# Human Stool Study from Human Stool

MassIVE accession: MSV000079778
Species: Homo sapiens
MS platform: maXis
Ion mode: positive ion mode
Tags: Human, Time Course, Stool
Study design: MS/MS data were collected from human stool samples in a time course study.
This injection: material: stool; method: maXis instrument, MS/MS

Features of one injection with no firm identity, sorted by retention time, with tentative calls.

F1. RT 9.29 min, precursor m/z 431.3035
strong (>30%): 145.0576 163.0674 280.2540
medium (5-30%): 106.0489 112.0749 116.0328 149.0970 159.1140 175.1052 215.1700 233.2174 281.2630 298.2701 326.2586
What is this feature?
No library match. Formula: undetermined. By mass alone: 116.0328 C4H6NO3+, 106.0489 C3H8NO3+.

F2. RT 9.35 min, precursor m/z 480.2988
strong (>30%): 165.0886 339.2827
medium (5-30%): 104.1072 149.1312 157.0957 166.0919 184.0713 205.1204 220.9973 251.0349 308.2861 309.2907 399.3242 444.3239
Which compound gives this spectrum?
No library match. Formula: undetermined. Mass differences fit HCl to 444.3239, C2H8NO4P to 339.2827. By mass alone: 104.1072 C5H14NO+. Commonly read as 104.1072 (choline), though other structures fit.

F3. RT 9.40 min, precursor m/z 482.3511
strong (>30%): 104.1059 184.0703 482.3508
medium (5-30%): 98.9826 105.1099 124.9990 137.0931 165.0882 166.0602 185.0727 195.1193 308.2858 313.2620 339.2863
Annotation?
Ion formula probably C24H51NO6P+. The selected precursor is its M+2 isotope peak. Confidence 0.51.

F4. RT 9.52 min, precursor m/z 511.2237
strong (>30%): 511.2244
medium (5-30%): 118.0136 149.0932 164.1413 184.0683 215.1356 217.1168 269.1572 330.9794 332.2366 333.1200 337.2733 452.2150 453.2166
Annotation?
Ion formula probably C27H36NaO8+. A better scan would help confirm this.

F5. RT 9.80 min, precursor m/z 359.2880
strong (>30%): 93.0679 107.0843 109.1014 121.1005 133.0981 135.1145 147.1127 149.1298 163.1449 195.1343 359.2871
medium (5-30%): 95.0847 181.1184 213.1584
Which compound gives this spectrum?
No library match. Formula candidates: C19H39N2O4+ (91% of fragment height). If right, neutral C19H38N2O4, [M+H]+. If C19H39N2O4+: fragment formulas: 213.1584 C11H21N2O2+, 195.1343 C7H19N2O4+, 181.1184 C6H17N2O4+, 163.1449 C7H19N2O2+, 149.1298 C6H17N2O2+, 147.1127 C6H15N2O2+, 135.1145 C5H15N2O2+, 133.0981 C5H13N2O2+, 121.1005 C9H13+, 109.1014 C8H13+, 107.0843 C8H11+, 95.0847 C7H11+.

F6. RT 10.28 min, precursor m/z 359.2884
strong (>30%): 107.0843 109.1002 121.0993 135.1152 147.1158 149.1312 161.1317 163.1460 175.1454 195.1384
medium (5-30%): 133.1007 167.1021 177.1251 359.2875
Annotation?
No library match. Formula candidates: C19H39N2O4+ (96% of fragment height).

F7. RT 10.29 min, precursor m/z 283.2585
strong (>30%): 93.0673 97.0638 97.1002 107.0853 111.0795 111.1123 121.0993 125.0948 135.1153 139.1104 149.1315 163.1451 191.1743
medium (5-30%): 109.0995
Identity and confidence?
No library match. Formula: undetermined.

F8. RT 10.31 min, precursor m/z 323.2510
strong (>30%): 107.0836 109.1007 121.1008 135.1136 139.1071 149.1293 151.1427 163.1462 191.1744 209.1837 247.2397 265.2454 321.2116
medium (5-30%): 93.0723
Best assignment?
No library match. Formula: undetermined.

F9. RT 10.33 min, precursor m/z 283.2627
strong (>30%): 93.0692 [C7H9+] 95.0851 [C7H11+] 97.0642 [C6H9O+] 107.0845 [C8H11+] 109.1002 [C8H13+] 121.0998 [C9H13+] 135.1152 [C10H15+] 139.1097 149.1301 163.1454
medium (5-30%): 97.1000 [C7H13+] 111.0795 [C7H11O+] 153.1248 177.1609
What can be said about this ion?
Ion C18H35O2+, likely [M+H]+ of C18H34O2; structure open. Confidence 0.86.

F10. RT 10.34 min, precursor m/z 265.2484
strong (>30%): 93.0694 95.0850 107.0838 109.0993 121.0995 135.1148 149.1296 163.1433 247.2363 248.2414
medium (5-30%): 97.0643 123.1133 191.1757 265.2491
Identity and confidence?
Ion formula probably C16H34NaO+. Another ion of the same compound would help confirm this. Confidence 0.80.

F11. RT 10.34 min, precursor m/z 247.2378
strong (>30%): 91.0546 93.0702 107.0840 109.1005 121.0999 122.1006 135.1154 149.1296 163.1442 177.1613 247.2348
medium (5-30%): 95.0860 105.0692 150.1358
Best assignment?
Ion formula probably C16H32Na+. A better scan would help confirm this.

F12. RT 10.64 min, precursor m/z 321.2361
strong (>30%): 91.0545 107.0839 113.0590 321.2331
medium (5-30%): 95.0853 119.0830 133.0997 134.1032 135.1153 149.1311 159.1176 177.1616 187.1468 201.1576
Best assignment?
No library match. Formula candidates: C15H33N2O5+ (92% of fragment height).

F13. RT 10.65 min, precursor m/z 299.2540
strong (>30%): 95.0848 [C7H11+] 109.1003 [C8H13+] 123.1151 [C9H15+] 133.0994 [C10H13+] 141.1257 [C9H17O+] 161.1290 245.2226
medium (5-30%): 107.0844 [C8H11+] 121.1016 [C9H13+] 137.1306 [C10H17+] 147.1147 151.1459 235.2369 253.2478
Best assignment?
[M+H]+ of C18H34O3; best candidate, uncertain: 10-Oxooctadecanoic acid, CCCCCCCCC(=O)CCCCCCCCC(=O)O. A better scan would help confirm this. Confidence 0.57.
Possible structures for C18H34O3 [M+H]+ (probability): 10-Oxooctadecanoic acid, CCCCCCCCC(=O)CCCCCCCCC(=O)O 0.57 | FA 18:1+1O, CCCCCCCCC1OC1CCCCCCCC(=O)O 0.03 | not listed 0.40

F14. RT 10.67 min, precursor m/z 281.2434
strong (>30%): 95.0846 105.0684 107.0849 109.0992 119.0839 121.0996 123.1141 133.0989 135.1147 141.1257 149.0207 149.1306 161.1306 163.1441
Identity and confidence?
The ion at 141.1257 would be the monomer if this is a proton-bound dimer. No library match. Formula: undetermined.

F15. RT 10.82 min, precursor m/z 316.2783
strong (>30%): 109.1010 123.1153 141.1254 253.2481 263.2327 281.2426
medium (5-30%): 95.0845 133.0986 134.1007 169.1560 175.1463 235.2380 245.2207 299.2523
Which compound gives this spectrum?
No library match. Formula: undetermined. Mass differences fit NH3 to 299.2523, H2O + NH3 to 281.2426.

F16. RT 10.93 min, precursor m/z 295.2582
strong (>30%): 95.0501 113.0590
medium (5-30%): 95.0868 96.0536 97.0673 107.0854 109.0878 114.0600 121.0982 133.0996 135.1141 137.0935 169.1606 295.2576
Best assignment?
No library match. Formula: undetermined. By mass alone: 95.0868 C7H11+.

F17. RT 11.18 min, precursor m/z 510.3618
strong (>30%): 142.0229 147.1158 [C11H15+] 369.3420 370.3484
medium (5-30%): 95.0877 109.1013 [C8H13+] 121.0989 135.1161 [C10H15+] 149.1324 [C11H17+] 161.1298 163.1527 215.1712 259.2342 341.2997
What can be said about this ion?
Ion formula probably C29H52NO4S+. Likely class: Steroids and steroid derivatives. Confidence 0.51.

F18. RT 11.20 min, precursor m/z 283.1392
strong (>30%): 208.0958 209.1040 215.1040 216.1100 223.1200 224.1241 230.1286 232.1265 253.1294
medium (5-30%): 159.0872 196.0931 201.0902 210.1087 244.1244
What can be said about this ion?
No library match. Formula candidates: C12H19N4O4+ (83% of fragment height). Mass differences fit CH2O to 253.1294, C2H4O2 to 223.1200.

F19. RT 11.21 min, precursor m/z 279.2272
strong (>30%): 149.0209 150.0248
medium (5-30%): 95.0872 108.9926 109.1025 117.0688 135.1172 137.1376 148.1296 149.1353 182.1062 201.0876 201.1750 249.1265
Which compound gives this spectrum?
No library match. Formula: undetermined.

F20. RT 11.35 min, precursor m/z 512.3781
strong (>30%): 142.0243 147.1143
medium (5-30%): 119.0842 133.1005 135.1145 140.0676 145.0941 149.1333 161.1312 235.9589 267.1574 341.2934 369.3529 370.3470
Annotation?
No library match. Formula: undetermined. By mass alone: 149.1333 C11H17+.

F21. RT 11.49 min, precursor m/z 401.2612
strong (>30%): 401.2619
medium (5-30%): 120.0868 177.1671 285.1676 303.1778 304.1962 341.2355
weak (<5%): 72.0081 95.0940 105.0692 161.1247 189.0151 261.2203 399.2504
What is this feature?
Ion formula probably C23H38NaO4+. A better scan would help confirm this.

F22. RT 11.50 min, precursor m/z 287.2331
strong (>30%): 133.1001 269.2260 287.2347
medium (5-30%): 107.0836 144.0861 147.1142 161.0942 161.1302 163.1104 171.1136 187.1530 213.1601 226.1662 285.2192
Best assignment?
Composition C20H31O+; not identified further. A better scan would help confirm this.

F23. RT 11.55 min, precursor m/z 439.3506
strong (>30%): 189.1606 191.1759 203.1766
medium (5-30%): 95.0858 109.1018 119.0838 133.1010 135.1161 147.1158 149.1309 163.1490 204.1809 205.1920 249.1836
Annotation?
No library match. Formula candidates: C25H47N2O4+ (96% of fragment height). By mass alone: 163.1490 C12H19+, 109.1018 C8H13+.

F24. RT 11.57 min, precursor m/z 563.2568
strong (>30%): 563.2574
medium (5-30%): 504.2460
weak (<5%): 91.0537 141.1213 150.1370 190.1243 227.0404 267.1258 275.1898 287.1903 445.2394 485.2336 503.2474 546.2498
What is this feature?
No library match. Formula: undetermined.

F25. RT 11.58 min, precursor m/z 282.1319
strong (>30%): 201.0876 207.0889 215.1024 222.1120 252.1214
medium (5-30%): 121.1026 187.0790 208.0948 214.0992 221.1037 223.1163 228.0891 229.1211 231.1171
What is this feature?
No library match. Formula: undetermined. Mass differences fit CH2O to 252.1214, C2H4O2 to 222.1120. By mass alone: 121.1026 C9H13+.

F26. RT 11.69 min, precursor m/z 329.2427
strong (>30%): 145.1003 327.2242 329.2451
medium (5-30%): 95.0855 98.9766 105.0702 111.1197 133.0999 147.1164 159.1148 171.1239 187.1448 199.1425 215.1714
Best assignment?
Ion formula probably C20H34NaO2+. This spectrum alone may not be enough to confirm it. Some main peaks are unassigned, so the spectrum may be mixed.

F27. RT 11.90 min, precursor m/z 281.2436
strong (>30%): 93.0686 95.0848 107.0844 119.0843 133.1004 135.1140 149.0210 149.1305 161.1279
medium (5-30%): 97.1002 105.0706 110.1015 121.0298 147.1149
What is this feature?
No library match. Formula: undetermined. By mass alone: 97.1002 C7H13+.

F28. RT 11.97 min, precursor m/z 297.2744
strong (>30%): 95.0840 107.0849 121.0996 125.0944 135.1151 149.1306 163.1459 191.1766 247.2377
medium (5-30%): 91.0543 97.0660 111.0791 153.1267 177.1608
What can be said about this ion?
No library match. Formula: undetermined.

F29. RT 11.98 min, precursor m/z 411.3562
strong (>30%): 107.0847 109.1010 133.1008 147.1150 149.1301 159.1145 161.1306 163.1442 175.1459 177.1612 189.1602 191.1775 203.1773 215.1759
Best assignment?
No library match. Formula: undetermined.
